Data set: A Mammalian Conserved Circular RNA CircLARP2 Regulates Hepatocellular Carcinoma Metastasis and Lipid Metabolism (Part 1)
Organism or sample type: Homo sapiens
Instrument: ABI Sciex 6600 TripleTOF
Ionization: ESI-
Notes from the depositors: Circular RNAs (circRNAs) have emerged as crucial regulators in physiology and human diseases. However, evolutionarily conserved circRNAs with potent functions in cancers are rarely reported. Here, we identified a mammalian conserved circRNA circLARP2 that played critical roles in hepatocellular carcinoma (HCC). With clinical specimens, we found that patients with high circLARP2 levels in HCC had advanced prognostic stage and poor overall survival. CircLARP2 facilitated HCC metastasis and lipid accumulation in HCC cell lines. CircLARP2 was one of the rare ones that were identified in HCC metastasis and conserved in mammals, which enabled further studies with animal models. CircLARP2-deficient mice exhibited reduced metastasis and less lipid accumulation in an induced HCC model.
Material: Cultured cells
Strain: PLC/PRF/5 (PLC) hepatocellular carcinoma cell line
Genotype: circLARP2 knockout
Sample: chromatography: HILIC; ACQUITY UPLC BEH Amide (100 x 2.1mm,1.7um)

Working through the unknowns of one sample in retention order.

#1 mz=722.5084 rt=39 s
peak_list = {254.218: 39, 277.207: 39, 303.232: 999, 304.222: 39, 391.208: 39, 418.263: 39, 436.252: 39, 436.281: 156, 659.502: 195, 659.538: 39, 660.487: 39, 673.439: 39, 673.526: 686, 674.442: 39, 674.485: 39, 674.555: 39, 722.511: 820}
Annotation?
C41H73NO7P-; most likely C41H74NO7P as [M-H]-. No structure assigned. Likely class: Glycerophospholipids. A better scan would help confirm this.
Peak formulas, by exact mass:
722.511 C41H73NO7P- (precursor)
436.281 C21H43NO6P-
303.232 C20H31O2-

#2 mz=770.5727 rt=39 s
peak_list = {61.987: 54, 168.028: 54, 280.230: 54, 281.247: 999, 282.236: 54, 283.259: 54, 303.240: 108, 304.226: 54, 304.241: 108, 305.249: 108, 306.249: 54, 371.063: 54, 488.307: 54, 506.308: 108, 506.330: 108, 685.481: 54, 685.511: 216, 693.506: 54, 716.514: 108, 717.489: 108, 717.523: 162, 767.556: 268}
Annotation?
C43H81NO8P-; most likely C43H82NO8P as [M-H]-. No structure assigned. Likely class: Glycerophospholipids.
Peak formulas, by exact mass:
717.523 C43H74O6P- loss of 2 H2O + NH3
685.511 C39H74O7P- loss of C4H7NO
685.481 C38H70O8P- loss of C5H11N
506.330 C25H49NO7P-
305.249 C20H33O2-
304.226 C19H30NO2-
281.247 C18H33O2-
280.230 C17H30NO2-
168.028 C7H6NO4-
Chance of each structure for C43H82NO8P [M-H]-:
CCCCCCCCC=CCCCCCCCC(=O)OCC(COP(=O)(O)OCCNCC)OC(=O)CCCCCCCC=CCCCCCCCC (0.05)
CCCCCCCCC=CCCCCCCCC(=O)OC(COC=CCCCCCCCCCCCC)COP(=O)(O)OCCNC(=O)CCCCC (0.04)
CCCCCCCCCCCC=CCCCCC(=O)OC(COC=CCCCCCCCCCCCC)COP(=O)(O)OCCNC(=O)CCCCC (0.03)
other (0.88)

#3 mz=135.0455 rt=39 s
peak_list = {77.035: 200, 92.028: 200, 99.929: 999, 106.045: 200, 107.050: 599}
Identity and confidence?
C8H7O2-; most likely C8H8O2 as [M-H]-. No structure assigned. Much of the strong signal is not assigned to this ion.
